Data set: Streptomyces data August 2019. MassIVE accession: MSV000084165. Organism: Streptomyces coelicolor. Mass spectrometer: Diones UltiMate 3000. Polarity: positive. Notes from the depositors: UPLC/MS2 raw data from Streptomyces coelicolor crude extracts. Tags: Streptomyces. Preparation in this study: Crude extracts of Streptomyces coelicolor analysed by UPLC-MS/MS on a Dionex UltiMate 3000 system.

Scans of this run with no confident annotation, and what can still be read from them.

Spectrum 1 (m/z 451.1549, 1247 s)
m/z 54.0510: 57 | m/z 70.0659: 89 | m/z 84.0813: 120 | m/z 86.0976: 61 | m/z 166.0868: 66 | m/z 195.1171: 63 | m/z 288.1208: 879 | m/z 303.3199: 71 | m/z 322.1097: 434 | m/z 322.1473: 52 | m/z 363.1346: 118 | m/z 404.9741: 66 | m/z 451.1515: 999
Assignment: Fragments with one fitting formula: 86.0976 C5H12N+, 84.0813 C5H10N+, 70.0659 C4H8N+.

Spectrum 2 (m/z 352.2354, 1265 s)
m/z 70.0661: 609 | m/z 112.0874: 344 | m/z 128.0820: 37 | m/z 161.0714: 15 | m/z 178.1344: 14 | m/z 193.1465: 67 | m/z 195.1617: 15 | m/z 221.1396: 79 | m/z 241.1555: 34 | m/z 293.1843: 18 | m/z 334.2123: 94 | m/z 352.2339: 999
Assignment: Fragments with one fitting formula: 70.0661 C4H8N+. Commonly read as 70.0661 (proline immonium), though other structures fit.

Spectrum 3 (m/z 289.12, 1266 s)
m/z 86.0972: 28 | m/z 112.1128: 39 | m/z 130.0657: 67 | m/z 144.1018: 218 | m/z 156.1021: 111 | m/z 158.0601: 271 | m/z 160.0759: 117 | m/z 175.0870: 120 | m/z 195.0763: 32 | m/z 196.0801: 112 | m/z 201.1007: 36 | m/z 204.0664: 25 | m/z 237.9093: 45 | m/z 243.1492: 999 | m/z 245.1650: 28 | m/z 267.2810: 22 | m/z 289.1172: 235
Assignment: Fragments with one fitting formula: 130.0657 C9H8N+.

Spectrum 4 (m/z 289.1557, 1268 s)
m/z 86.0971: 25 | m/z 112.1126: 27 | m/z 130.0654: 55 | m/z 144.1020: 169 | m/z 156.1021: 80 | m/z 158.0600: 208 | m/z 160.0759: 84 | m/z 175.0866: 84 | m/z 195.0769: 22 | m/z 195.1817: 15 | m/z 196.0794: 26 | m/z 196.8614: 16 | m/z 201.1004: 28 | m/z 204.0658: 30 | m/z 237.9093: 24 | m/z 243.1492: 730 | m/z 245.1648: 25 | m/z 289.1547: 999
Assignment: Unknown.

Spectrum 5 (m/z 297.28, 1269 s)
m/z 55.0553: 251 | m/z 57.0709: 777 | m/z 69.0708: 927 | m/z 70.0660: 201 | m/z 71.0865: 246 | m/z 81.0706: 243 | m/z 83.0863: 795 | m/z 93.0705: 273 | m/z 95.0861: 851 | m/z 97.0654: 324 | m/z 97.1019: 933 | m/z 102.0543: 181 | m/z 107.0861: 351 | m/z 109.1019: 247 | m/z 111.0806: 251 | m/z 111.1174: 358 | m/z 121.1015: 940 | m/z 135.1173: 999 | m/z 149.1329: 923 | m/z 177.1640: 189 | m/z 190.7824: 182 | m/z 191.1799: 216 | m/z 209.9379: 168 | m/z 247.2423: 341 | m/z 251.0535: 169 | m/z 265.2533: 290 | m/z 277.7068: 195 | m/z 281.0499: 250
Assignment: Fragments with one fitting formula: 111.1174 C8H15+, 109.1019 C8H13+, 97.1019 C7H13+, 95.0861 C7H11+, 93.0705 C7H9+, 83.0863 C6H11+, 81.0706 C6H9+, 71.0865 C5H11+, 70.0660 C4H8N+, 69.0708 C5H9+, 57.0709 C4H9+, 55.0553 C4H7+. Commonly read as 70.0660 (proline immonium), though other structures fit.

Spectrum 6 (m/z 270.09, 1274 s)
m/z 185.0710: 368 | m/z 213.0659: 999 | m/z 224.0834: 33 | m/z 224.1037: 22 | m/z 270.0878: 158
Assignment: Unassigned.

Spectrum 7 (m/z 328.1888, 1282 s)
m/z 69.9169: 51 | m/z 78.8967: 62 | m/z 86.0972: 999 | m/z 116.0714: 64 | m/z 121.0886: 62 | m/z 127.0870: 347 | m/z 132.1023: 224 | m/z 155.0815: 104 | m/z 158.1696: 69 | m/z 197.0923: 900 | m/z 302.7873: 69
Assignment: Fragments with one fitting formula: 116.0714 C5H10NO2+, 86.0972 C5H12N+. Commonly read as 86.0972 (leucine or isoleucine immonium), though other structures fit.

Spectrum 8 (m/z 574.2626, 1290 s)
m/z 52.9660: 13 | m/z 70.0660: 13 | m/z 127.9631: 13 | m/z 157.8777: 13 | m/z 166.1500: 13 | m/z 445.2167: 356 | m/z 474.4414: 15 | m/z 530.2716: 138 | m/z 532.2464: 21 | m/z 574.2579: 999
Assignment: No annotation.

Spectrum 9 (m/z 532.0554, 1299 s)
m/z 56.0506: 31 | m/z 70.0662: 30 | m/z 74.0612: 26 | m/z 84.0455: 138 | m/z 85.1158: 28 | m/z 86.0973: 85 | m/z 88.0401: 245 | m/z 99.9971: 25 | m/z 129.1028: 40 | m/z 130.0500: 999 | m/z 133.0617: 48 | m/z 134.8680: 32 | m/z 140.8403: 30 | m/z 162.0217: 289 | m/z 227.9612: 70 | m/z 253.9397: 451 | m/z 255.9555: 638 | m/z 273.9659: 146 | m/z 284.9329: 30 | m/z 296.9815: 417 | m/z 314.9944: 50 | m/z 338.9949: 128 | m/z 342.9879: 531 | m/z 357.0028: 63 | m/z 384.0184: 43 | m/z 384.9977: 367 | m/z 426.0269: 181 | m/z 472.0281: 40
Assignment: Fragments with one fitting formula: 88.0401 C3H6NO2+, 86.0973 C5H12N+, 84.0455 C4H6NO+.

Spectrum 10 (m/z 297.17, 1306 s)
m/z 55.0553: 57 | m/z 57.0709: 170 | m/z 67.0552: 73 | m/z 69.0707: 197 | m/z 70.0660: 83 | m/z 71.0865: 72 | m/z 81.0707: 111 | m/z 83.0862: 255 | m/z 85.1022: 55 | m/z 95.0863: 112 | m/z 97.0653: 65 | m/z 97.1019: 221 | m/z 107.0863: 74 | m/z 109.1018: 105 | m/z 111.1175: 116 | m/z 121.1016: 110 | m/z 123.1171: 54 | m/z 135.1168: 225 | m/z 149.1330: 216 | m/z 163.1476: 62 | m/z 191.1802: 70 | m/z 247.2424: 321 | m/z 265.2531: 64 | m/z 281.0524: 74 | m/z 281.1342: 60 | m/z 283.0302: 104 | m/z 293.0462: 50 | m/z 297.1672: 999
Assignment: Fragments with one fitting formula: 149.1330 C11H17+, 121.1016 C9H13+, 111.1175 C8H15+, 109.1018 C8H13+, 107.0863 C8H11+, 97.1019 C7H13+, 95.0863 C7H11+, 85.1022 C6H13+, 83.0862 C6H11+, 81.0707 C6H9+, 71.0865 C5H11+, 70.0660 C4H8N+, 69.0707 C5H9+, 67.0552 C5H7+, 57.0709 C4H9+, 55.0553 C4H7+. Commonly read as 70.0660 (proline immonium), though other structures fit.

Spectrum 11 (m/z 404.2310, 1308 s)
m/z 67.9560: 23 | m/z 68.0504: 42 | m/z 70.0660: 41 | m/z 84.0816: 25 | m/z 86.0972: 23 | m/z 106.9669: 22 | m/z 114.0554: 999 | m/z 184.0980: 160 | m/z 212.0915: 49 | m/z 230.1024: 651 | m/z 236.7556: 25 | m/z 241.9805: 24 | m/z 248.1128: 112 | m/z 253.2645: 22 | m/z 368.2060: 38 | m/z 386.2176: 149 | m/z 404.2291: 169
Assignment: Fragments with one fitting formula: 114.0554 C5H8NO2+.

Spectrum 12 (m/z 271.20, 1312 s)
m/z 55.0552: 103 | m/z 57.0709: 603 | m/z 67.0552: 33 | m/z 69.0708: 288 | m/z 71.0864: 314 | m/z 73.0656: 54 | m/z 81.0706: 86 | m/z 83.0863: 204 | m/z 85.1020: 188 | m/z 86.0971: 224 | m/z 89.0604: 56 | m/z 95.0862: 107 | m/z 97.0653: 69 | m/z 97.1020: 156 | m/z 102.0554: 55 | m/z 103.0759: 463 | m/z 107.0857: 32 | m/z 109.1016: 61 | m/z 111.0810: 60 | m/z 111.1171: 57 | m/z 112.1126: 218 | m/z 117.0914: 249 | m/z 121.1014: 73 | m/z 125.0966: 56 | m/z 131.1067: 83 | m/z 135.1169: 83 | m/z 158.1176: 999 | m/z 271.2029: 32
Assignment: Fragments with one fitting formula: 112.1126 C7H14N+, 111.1171 C8H15+, 109.1016 C8H13+, 102.0554 C4H8NO2+, 97.1020 C7H13+, 95.0862 C7H11+, 89.0604 C4H9O2+, 86.0971 C5H12N+, 85.1020 C6H13+, 83.0863 C6H11+, 81.0706 C6H9+, 71.0864 C5H11+, 69.0708 C5H9+, 57.0709 C4H9+, 55.0552 C4H7+. Commonly read as 86.0971 (leucine or isoleucine immonium), though other structures fit.

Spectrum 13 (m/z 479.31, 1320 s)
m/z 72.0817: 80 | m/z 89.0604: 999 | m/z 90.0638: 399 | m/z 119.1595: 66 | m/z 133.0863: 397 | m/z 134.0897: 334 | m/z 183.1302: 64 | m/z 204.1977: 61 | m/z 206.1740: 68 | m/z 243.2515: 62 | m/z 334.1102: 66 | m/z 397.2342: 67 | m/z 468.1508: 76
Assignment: Fragments with one fitting formula: 89.0604 C4H9O2+, 72.0817 C4H10N+. Commonly read as 89.0604 (polyethylene glycol unit), though other structures fit.

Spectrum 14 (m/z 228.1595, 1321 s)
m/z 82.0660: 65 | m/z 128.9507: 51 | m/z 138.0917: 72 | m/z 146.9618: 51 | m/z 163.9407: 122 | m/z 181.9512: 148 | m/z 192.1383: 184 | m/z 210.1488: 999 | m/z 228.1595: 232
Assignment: Fragments with one fitting formula: 82.0660 C5H8N+.

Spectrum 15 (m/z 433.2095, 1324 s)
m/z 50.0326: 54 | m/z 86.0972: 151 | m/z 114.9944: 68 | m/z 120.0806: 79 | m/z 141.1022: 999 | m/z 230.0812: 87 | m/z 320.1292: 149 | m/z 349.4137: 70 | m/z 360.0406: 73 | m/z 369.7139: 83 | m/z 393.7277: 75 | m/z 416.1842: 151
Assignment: Fragments with one fitting formula: 86.0972 C5H12N+. Commonly read as 86.0972 (leucine or isoleucine immonium), though other structures fit.

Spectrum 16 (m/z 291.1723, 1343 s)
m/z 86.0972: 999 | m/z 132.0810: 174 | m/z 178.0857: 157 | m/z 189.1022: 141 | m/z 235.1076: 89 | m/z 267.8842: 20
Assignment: Fragments with one fitting formula: 86.0972 C5H12N+. Commonly read as 86.0972 (leucine or isoleucine immonium), though other structures fit.

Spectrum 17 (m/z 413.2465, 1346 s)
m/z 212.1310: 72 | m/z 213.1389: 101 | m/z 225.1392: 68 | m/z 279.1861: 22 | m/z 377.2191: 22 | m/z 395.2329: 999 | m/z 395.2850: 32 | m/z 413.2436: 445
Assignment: Not annotated.

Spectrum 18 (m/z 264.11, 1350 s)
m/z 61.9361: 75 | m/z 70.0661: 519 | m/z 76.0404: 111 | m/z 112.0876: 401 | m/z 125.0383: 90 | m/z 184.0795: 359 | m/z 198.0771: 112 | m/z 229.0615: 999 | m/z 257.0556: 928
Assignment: Fragments with one fitting formula: 76.0404 C2H6NO2+, 70.0661 C4H8N+. Commonly read as 70.0661 (proline immonium), though other structures fit.

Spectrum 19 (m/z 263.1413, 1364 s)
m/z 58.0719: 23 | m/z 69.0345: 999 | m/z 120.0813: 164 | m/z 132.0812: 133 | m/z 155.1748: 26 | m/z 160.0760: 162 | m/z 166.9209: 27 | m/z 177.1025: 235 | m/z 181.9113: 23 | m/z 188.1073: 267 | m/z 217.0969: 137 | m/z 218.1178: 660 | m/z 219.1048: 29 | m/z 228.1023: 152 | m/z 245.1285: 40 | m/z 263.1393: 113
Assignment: Fragments with one fitting formula: 120.0813 C8H10N+. Commonly read as 120.0813 (phenylalanine immonium), though other structures fit.
